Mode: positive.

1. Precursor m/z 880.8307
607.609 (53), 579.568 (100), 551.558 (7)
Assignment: Composition C55H110NO6+; not identified further. This scan alone may not settle the call. Retention 29.4 min.

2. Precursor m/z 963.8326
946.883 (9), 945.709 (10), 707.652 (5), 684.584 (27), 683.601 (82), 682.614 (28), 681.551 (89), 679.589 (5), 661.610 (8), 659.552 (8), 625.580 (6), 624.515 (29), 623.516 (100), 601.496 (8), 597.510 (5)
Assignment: Composition C61H112NaO6+; not identified further. This scan alone may not settle the call. Retention 29.4 min.

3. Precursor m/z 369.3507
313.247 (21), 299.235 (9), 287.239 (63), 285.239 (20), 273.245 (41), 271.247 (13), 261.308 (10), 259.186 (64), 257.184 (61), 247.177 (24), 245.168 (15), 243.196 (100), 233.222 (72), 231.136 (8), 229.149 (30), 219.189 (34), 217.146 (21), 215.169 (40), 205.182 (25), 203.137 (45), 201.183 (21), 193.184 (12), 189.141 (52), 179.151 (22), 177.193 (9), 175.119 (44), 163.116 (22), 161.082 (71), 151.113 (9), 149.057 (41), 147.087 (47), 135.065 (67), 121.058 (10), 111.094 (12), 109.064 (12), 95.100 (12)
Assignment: Best ion formula, uncertain: C27H45+. This scan alone may not settle the call. Some main peaks are unassigned, so the spectrum may be mixed. Retention 29.5 min.

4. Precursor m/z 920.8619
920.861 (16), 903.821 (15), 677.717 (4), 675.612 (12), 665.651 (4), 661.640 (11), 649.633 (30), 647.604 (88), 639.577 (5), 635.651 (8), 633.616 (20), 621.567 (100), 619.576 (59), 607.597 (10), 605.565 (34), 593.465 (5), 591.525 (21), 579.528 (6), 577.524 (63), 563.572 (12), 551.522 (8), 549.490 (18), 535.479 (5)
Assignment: Composition C58H114NO6+; not identified further. Retention 29.7 min.

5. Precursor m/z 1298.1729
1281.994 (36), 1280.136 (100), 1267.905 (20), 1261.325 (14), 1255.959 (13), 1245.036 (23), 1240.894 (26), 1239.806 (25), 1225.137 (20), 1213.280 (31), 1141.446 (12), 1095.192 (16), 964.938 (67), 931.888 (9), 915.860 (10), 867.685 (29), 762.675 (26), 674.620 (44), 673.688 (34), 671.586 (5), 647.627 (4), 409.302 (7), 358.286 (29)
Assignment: Best ion formula, uncertain: C90H153O4+. This ion alone may not settle the call. Some main peaks are unassigned, so the spectrum may be mixed. Retention 29.3 min.

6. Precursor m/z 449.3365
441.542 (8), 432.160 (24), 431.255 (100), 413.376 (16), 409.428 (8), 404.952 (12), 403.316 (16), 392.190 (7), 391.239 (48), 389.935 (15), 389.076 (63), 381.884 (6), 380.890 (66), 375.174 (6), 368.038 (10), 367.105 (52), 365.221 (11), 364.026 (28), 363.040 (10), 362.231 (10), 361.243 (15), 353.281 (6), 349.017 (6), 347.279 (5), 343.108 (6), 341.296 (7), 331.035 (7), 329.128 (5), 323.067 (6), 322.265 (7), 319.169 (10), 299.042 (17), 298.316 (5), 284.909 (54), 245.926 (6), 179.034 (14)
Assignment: Best ion formula, uncertain: C26H45N2O4+. This scan alone may not settle the call. Some main peaks are unassigned, so the spectrum may be mixed. Retention 29.7 min.

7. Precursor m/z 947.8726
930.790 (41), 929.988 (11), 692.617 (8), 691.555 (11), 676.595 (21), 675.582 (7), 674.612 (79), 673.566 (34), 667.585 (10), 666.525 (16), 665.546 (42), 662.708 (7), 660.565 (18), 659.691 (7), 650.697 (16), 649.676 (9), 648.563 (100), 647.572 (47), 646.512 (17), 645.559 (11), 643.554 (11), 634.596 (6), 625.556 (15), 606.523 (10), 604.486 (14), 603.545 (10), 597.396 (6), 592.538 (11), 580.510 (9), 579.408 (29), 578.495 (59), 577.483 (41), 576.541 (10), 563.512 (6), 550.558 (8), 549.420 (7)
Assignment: Best ion formula, uncertain: C59H115N2O6+. This scan alone may not settle the call. Retention 29.5 min.

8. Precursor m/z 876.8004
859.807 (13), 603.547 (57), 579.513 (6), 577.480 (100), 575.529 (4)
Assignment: Ion C55H106NO6+, likely [M+NH4]+ of C55H102O6; structure open. Likely class: Glycerolipids. This scan alone may not settle the call. Retention 29.8 min.
Peak assignments: 577.480 = C36H65O5+

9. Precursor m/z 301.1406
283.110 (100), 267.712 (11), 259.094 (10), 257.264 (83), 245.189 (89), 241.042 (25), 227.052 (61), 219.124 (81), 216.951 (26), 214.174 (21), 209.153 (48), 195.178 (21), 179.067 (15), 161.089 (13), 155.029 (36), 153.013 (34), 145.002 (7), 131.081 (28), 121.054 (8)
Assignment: Best ion formula, uncertain: C16H22NaO4+. This scan alone may not settle the call. Retention 29.8 min.

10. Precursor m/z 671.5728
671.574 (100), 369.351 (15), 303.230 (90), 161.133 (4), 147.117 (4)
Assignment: A weak lead: CE 18:2, C45H76O2, [M+Na]+. Retention 29.6 min.
Peak assignments: 671.574 = C45H76NaO2+ (precursor) | 369.351 = C27H45+ | 303.230 = C18H32NaO2+ | 161.133 = C12H17+ | 147.117 = C11H15+

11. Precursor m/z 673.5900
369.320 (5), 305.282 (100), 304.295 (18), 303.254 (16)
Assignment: Ion C45H78NaO2+, likely [M+Na]+ of C45H78O2; structure open. Likely class: Steroids and steroid derivatives. This scan alone may not settle the call. Retention 29.6 min.
Peak assignments: 305.282 = C19H38NaO+

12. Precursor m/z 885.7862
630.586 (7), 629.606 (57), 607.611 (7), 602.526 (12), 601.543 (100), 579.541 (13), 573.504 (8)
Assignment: Ion C55H106NaO6+, likely [M+Na]+ of C55H106O6; structure open. Likely class: Glycerolipids. This scan alone may not settle the call. Retention 29.4 min.
Peak assignments: 629.606 = C39H81O5+ | 601.543 = C36H73O6+

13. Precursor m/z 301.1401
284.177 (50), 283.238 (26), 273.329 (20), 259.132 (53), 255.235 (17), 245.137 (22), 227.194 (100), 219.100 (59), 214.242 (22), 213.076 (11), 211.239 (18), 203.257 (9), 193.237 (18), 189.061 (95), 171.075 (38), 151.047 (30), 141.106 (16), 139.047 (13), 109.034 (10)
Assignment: Best ion formula, uncertain: C16H22NaO4+. This scan alone may not settle the call. Retention 29.4 min.

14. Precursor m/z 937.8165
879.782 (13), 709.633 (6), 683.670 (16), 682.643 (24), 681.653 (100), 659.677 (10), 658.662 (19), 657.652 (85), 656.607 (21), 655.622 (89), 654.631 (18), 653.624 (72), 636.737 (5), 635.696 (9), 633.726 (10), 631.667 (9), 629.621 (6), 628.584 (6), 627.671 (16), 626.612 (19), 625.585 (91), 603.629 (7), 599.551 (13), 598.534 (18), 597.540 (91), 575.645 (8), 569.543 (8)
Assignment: Ion C59H110NaO6+, likely [M+Na]+ of C59H110O6; structure open. Likely class: Glycerolipids. This scan alone may not settle the call. Retention 29.4 min.
Peak assignments: 655.622 = C41H83O5+ | 653.624 = C45H81O2+ | 633.726 = C45H93+ | 598.534 = C40H70O3+•

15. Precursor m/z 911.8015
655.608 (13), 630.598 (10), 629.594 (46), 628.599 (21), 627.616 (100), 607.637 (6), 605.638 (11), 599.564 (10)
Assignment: Composition C57H108NaO6+; not identified further. This scan alone may not settle the call. Retention 29.4 min.

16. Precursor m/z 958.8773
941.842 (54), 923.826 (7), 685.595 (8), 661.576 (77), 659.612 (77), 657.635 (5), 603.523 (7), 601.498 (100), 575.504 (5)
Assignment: Best ion formula, uncertain: C61H116NO6+. Retention 29.4 min.

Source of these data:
Acquired on: LTQ Velos ETD
Sample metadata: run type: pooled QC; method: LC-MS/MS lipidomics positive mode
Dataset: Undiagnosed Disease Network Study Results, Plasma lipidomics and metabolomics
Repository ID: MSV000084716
